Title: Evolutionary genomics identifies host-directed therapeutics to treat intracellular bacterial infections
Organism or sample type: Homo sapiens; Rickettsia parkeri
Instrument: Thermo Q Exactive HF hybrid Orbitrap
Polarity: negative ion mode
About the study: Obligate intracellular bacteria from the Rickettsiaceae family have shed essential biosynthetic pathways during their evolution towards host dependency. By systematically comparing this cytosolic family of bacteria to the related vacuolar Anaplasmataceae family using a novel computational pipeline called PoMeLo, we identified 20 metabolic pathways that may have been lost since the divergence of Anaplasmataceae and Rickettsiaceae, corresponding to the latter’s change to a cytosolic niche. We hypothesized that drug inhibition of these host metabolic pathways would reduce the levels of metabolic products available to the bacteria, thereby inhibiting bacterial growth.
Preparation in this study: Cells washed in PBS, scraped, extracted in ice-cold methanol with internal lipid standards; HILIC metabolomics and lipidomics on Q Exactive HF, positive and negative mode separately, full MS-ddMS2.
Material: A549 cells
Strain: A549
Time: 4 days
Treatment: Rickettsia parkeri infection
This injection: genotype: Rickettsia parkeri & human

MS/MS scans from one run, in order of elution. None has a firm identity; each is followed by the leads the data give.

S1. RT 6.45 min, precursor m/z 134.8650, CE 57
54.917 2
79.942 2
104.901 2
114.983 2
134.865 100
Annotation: Likely inorganic or metal-containing ion. Confidence 0.65.

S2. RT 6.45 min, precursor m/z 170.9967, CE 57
59.014 6 C2H3O2-
79.958 3
92.996 4
96.960 100 HO4S- (loss of C3H6O2)
108.921 3
126.881 23
127.076 5
142.992 3
170.997 92 precursor
Annotation: Best ion formula, uncertain: C3H7O6S-. This scan alone may not settle the call. Confidence 0.85.

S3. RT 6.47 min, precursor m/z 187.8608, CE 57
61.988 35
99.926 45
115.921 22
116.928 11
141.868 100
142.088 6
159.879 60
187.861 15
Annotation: Likely inorganic or metal-containing ion. Confidence 0.80.

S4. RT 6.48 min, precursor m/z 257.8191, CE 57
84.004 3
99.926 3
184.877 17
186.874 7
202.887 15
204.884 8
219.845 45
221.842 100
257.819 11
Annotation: Likely inorganic or metal-containing ion. Confidence 0.80.

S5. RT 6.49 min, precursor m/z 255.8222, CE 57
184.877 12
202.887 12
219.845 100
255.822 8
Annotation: Likely inorganic or metal-containing ion. Confidence 0.80.

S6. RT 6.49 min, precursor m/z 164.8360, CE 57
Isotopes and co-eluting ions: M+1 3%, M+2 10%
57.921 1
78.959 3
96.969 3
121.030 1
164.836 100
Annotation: Likely inorganic or metal-containing ion. Confidence 0.65.

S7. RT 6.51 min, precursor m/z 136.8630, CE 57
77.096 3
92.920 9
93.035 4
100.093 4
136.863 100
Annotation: Likely inorganic or metal-containing ion. This scan alone may not settle the call. Confidence 0.78.

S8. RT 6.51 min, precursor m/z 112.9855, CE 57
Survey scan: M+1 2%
68.996 100 CF3- (loss of CO2)
Annotation: [M-H]- of C2HF3O2; best candidate, uncertain: Trifluoroacetic acid, O=C(O)C(F)(F)F. Class: Carboxylic acids and derivatives. Confidence 0.56.
Candidates for C2HF3O2 [M-H]-, with the chance of each: Trifluoroacetic acid, O=C(O)C(F)(F)F (56%) | 2,2-difluoro-2-hydroxyacetyl fluoride, O=C(F)C(O)(F)F (9%) | 3,3,4-trifluorodioxetane, FC1OOC1(F)F (4%) | something else (31%)

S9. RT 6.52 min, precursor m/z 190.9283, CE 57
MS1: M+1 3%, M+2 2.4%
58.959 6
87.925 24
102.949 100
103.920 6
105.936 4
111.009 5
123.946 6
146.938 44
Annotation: Likely inorganic or metal-containing ion. Confidence 0.80.

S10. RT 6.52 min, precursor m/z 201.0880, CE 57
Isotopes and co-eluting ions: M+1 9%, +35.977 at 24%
88.040 100 C3H6NO2-
112.040 6 C5H6NO2- (loss of C3H7NO2)
115.088 63 C5H11N2O- (loss of C3H2O3)
159.077 8 C6H11N2O3- (loss of C2H2O)
163.070 6
180.991 6
201.088 57 precursor
Annotation: [M-H]- of C8H14N2O4; probably 2-[[(2S)-2-acetamidopropanoyl]amino]propanoic acid, CC(=O)NC(C)C(=O)NC(C)C(=O)O or a near isomer. Class: Carboxylic acids and derivatives. Confidence 0.71.
Candidates for C8H14N2O4 [M-H]-, with the chance of each: 2-[[(2S)-2-acetamidopropanoyl]amino]propanoic acid, CC(=O)NC(C)C(=O)NC(C)C(=O)O (71%) | something else (29%)

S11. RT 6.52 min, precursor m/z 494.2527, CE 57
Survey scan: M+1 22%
78.959 100 O3P-
96.969 7 H2O4P-
152.996 81 C3H6O5P-
310.798 3
390.138 4
407.221 47 C19H36O7P- (loss of C3H5NO2)
455.904 3
494.253 15 precursor
Annotation: Probably LPS 16:1, C22H42NO9P, as [M-H]-. Confidence 0.88.

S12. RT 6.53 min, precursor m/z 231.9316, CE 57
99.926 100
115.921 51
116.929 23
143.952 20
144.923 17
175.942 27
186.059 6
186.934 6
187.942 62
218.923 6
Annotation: Likely inorganic or metal-containing ion. Confidence 0.80.

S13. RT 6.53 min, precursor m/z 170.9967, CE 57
51.929 4
96.960 100 HO4S- (loss of C3H6O2)
126.881 60
170.997 89 precursor
Annotation: Best ion formula, uncertain: C3H7O6S-. Confidence 0.86.

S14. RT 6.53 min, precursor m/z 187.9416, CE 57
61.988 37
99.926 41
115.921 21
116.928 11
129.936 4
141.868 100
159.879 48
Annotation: Likely inorganic or metal-containing ion. Confidence 0.80. The spectrum may be mixed.

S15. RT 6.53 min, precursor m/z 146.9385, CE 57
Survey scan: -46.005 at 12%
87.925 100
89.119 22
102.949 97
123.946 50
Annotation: Probably not a sample metabolite as such: iron adduct ion, FeC2H3O4-. Confidence 0.96.

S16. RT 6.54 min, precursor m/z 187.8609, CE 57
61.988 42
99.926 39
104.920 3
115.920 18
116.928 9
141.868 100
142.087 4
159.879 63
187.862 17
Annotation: Likely inorganic or metal-containing ion. Confidence 0.80.

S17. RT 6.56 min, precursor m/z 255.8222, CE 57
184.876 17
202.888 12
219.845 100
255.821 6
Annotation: Likely inorganic or metal-containing ion. Confidence 0.80.

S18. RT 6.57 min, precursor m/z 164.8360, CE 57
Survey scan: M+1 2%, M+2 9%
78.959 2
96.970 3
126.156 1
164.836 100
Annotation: Likely inorganic or metal-containing ion. This scan alone may not settle the call. Confidence 0.78.

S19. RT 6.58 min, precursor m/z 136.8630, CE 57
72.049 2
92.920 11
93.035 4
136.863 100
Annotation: Likely inorganic or metal-containing ion. This scan alone may not settle the call. Confidence 0.78.

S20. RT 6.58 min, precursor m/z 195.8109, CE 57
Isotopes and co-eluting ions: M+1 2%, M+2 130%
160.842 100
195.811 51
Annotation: Likely inorganic or metal-containing ion. Confidence 0.80.

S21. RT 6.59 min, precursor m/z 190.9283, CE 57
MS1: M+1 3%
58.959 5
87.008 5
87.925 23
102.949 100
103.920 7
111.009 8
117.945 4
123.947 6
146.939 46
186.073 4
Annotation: Likely inorganic or metal-containing ion. Confidence 0.80.

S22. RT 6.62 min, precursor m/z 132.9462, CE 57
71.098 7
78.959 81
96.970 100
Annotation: Likely inorganic or metal-containing ion. This scan alone may not settle the call. Confidence 0.78.

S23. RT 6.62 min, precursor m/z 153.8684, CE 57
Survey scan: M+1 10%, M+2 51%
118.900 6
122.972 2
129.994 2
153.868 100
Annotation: Likely inorganic or metal-containing ion. This scan alone may not settle the call. Confidence 0.75.

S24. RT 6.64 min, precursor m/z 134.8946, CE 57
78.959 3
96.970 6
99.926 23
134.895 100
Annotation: Likely inorganic or metal-containing ion. Confidence 0.80. The spectrum may be mixed.

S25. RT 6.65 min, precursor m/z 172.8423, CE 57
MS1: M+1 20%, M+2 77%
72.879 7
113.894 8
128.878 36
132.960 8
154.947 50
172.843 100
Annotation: Likely inorganic or metal-containing ion. Confidence 0.65.

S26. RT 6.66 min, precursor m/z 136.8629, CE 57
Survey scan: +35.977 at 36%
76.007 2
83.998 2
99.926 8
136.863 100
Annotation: Likely inorganic or metal-containing ion. This scan alone may not settle the call. Confidence 0.78.

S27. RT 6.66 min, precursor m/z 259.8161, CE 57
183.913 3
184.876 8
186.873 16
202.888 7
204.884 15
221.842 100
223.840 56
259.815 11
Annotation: Likely inorganic or metal-containing ion. Confidence 0.80.

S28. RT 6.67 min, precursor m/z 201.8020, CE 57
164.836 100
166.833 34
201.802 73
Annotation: Likely inorganic or metal-containing ion. This scan alone may not settle the call. Confidence 0.78.

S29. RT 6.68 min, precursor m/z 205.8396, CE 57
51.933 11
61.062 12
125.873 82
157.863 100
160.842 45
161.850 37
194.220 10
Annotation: Likely inorganic or metal-containing ion. Confidence 0.80.

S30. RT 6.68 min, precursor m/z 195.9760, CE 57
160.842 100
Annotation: Likely inorganic or metal-containing ion. This scan alone may not settle the call. Confidence 0.78. The spectrum may be mixed.

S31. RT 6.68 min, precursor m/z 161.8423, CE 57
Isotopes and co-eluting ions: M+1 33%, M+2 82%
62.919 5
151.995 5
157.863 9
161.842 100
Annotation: Likely inorganic or metal-containing ion. This scan alone may not settle the call. Confidence 0.78.

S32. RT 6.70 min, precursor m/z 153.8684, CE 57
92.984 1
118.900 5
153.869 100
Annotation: Likely inorganic or metal-containing ion. This scan alone may not settle the call. Confidence 0.75.

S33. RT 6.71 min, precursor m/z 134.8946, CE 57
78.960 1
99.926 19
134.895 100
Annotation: Likely inorganic or metal-containing ion. This scan alone may not settle the call. Confidence 0.78. The spectrum may be mixed.

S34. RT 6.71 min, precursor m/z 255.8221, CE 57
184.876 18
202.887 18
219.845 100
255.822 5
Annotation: Likely inorganic or metal-containing ion. Confidence 0.80.
